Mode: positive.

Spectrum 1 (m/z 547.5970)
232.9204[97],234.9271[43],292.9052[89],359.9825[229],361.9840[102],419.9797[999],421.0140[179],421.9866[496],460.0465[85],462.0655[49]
Reads as inorganic or metal-containing ion. Confidence 0.65. Elutes at 6.3 min.

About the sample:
Source: Fungi
Acquired on: amaZon X
Preparation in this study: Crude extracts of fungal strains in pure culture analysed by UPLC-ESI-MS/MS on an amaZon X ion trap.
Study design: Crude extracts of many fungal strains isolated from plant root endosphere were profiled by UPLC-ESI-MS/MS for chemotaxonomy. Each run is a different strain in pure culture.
Setting: root endosphere isolate
Material: crude extract of pure fungal culture
Method: UPLC-ESI-MS/MS, amaZon X
Study: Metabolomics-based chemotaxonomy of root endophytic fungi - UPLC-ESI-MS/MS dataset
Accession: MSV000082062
